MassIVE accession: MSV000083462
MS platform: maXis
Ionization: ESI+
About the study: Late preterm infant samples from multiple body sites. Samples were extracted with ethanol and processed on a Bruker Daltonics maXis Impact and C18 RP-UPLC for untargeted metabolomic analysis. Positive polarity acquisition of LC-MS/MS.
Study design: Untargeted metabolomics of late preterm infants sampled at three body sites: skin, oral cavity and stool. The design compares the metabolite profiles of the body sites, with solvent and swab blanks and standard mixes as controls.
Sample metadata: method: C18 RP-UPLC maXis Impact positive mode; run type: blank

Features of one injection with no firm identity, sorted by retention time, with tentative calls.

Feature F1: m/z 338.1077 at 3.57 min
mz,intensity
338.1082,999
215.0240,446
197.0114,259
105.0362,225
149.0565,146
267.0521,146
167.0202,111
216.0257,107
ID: Best ion formula, uncertain: C18H18NaO5+. The selected precursor is its M+1 isotope peak.

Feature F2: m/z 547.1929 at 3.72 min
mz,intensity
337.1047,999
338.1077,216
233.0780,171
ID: Ranked ion formulas (unconfirmed): C26H31N2O11+ (score 0.11, explains 100%).

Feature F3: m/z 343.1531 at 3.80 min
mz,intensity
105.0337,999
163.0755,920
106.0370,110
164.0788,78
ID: Tentatively Di(propylene glycol) dibenzoate, CC(COCC(C)OC(=O)c1ccccc1)OC(=O)c1ccccc1 (C20H22O5, [M+H]+). Class: Benzene and substituted derivatives.
Peaks: 105.0337 C7H5O+ | 163.0755 C10H11O2+
Possible structures for C20H22O5 [M+H]+ (probability): Di(propylene glycol) dibenzoate, CC(COCC(C)OC(=O)c1ccccc1)OC(=O)c1ccccc1, p=0.61 | 2-(2-benzoyloxypropoxy)propyl benzoate, CC(COC(=O)c1ccccc1)OCC(C)OC(=O)c1ccccc1, p=0.11 | 3-(3-benzoyloxypropoxy)propyl benzoate, O=C(OCCCOCCCOC(=O)c1ccccc1)c1ccccc1, p=0.10 | 2-(1-benzoyloxypropan-2-yloxy)propyl benzoate, CC(COC(=O)c1ccccc1)OC(C)COC(=O)c1ccccc1, p=0.09 | other, p=0.09
